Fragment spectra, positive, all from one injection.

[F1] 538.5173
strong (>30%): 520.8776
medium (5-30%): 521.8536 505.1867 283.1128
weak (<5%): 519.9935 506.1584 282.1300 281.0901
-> Ion formula probably C34H68NO3+. This scan alone may not settle the call. Some main peaks are unassigned, so the spectrum may be mixed. Observed at 55.9 min.

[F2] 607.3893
strong (>30%): 495.2643 [C30H40O4P+] 439.2025 [C26H32O4P+]
medium (5-30%): 551.3276 [C34H48O4P+ (C4H8 lost)]
weak (<5%): 383.1398 [C22H24O4P+]
-> C38H56O4P+; most likely C38H55O4P as [M+H]+. No structure assigned. Likely class: Organic phosphoric acids and derivatives. Estimated probability 0.88. Observed at 58.2 min.
Chance of each structure for C38H55O4P [M+H]+: 0.16 CC(C)(C)c1ccc(OP(=O)(Oc2ccc(C(C)(C)C)cc2C(C)(C)C)Oc2ccc(C(C)(C)C)cc2C(C)(C)C)cc1 (in silico); 0.04 (2-tert-butylphenyl) bis(2,4-ditert-butylphenyl) phosphate, CC(C)(C)c1ccc(OP(=O)(Oc2ccccc2C(C)(C)C)Oc2ccc(C(C)(C)C)cc2C(C)(C)C)c(C(C)(C)C)c1; 0.80 none of these

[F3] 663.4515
strong (>30%): 551.3275 [C34H48O4P+] 495.2644 [C30H40O4P+]
medium (5-30%): 607.3898 [C38H56O4P+ (C4H8 lost)] 439.2025 [C26H32O4P+]
weak (<5%): 663.4482 [C42H64O4P+ precursor]
-> Likely Tris(2,4-di-tert-butylphenyl)phosphate, CC(C)(C)c1ccc(OP(=O)(Oc2ccc(C(C)(C)C)cc2C(C)(C)C)Oc2ccc(C(C)(C)C)cc2C(C)(C)C)c(C(C)(C)C)c1 or a close isomer (C42H63O4P, [M+H]+). Likely class: Organic phosphoric acids and derivatives. Estimated probability 0.75. Observed at 58.1 min.
Chance of each structure for C42H63O4P [M+H]+: 0.40 Tris(2,4-di-tert-butylphenyl)phosphate, CC(C)(C)c1ccc(OP(=O)(Oc2ccc(C(C)(C)C)cc2C(C)(C)C)Oc2ccc(C(C)(C)C)cc2C(C)(C)C)c(C(C)(C)C)c1; 0.04 tris(3,5-ditert-butylphenyl) phosphate, CC(C)(C)c1cc(OP(=O)(Oc2cc(C(C)(C)C)cc(C(C)(C)C)c2)Oc2cc(C(C)(C)C)cc(C(C)(C)C)c2)cc(C(C)(C)C)c1; 0.56 none of these

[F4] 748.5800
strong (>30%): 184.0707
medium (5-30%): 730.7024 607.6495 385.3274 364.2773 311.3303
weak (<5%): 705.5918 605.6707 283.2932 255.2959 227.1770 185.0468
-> Ion formula C41H83NO8P+; adduct and structure open. Observed at 56.3 min.

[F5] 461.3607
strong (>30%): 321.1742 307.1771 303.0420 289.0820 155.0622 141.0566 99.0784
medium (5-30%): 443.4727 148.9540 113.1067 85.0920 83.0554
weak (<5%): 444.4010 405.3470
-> Ion formula C29H49O4+; adduct and structure open. This scan alone may not settle the call. Some main peaks are unassigned, so the spectrum may be mixed. Observed at 54.0 min.

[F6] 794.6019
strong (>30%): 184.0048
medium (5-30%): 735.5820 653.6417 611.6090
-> Ion formula C46H85NO7P+; adduct and structure open. This scan alone may not settle the call. Some main peaks are unassigned, so the spectrum may be mixed. Observed at 55.6 min.

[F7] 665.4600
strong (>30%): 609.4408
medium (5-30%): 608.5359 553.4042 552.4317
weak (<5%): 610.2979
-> [M+H]+ of C42H63O4P; best candidate, uncertain: Tris(2,4-di-tert-butylphenyl)phosphate, CC(C)(C)c1ccc(OP(=O)(Oc2ccc(C(C)(C)C)cc2C(C)(C)C)Oc2ccc(C(C)(C)C)cc2C(C)(C)C)c(C(C)(C)C)c1. What was isolated is the M+2 isotope of that ion. Estimated probability 0.50. Observed at 58.2 min.

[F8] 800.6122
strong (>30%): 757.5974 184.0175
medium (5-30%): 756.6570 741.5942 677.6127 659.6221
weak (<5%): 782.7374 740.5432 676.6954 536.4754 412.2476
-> Ion formula probably C45H87NO8P+. This scan alone may not settle the call. Observed at 57.7 min.

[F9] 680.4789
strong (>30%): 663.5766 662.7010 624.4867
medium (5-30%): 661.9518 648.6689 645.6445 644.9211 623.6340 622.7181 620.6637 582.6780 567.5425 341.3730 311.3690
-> Ion formula probably C42H67NO4P+. This ion alone may not settle the call. Some main peaks are unassigned, so the spectrum may be mixed. Observed at 58.2 min.

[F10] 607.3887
strong (>30%): 495.2639 [C30H40O4P+]
medium (5-30%): 551.3271 [C34H48O4P+ (C4H8 lost)] 439.2020 [C26H32O4P+]
weak (<5%): 607.3891 [C38H56O4P+ precursor]
-> C38H56O4P+; most likely C38H55O4P as [M+H]+. No structure assigned. Likely class: Organic phosphoric acids and derivatives. Estimated probability 0.88. Observed at 54.8 min.
Chance of each structure for C38H55O4P [M+H]+: 0.16 CC(C)(C)c1ccc(OP(=O)(Oc2ccc(C(C)(C)C)cc2C(C)(C)C)Oc2ccc(C(C)(C)C)cc2C(C)(C)C)cc1 (in silico); 0.04 (2-tert-butylphenyl) bis(2,4-ditert-butylphenyl) phosphate, CC(C)(C)c1ccc(OP(=O)(Oc2ccccc2C(C)(C)C)Oc2ccc(C(C)(C)C)cc2C(C)(C)C)c(C(C)(C)C)c1; 0.80 none of these

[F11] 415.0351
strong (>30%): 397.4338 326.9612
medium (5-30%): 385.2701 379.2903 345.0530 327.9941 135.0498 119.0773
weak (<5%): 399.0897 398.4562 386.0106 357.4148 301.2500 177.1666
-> Reads as inorganic or metal-containing ion. This scan alone may not settle the call. Estimated probability 0.78. Observed at 54.9 min.

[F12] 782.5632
strong (>30%): 184.0728 146.9814 [C2H5NaO4P+]
medium (5-30%): 599.4997 577.5179 95.0853 [C7H11+]
weak (<5%): 467.2521 [C23H41NaO6P+] 441.2368 265.2516 135.1164 124.9995 123.1165 121.1009 109.1009 [C8H13+] 97.1009
-> Ion formula C42H82NNaO8P+; adduct and structure open. Likely class: Glycerophospholipids. Estimated probability 0.97. Observed at 56.5 min.

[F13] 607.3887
strong (>30%): 495.2644 [C30H40O4P+] 439.2024 [C26H32O4P+] 383.1393 [C22H24O4P+]
medium (5-30%): 327.0768 [C18H16O4P+]
weak (<5%): 551.3270 109.1009 97.1010 95.0853 [C7H11+]
-> C38H56O4P+; most likely C38H55O4P as [M+H]+. No structure assigned. Estimated probability 0.85. Observed at 53.8 min.
Chance of each structure for C38H55O4P [M+H]+: 0.16 CC(C)(C)c1ccc(OP(=O)(Oc2ccc(C(C)(C)C)cc2C(C)(C)C)Oc2ccc(C(C)(C)C)cc2C(C)(C)C)cc1 (in silico); 0.04 (2-tert-butylphenyl) bis(2,4-ditert-butylphenyl) phosphate, CC(C)(C)c1ccc(OP(=O)(Oc2ccccc2C(C)(C)C)Oc2ccc(C(C)(C)C)cc2C(C)(C)C)c(C(C)(C)C)c1; 0.80 none of these

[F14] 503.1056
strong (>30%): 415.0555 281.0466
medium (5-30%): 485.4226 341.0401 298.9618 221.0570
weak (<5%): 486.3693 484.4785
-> Reads as siloxane background ion. This scan alone may not settle the call. Estimated probability 0.93. Observed at 54.9 min.

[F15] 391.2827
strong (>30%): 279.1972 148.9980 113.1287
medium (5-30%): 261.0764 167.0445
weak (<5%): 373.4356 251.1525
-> Ion formula probably C24H39O4+. Some main peaks are unassigned, so the spectrum may be mixed. Observed at 55.0 min.

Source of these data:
Species: Homo sapiens
MS platform: LTQ Orbitrap Velos
Study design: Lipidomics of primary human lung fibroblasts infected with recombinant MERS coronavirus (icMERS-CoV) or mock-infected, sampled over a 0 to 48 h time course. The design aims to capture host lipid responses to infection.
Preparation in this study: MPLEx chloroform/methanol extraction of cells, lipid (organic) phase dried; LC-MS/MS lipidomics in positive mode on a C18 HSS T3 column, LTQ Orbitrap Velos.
This injection: treatment: icMERS-CoV infection; method: lipidomics LC-MS/MS, HSST3 column, positive mode; material: primary lung fibroblasts; time: 0 h
Title: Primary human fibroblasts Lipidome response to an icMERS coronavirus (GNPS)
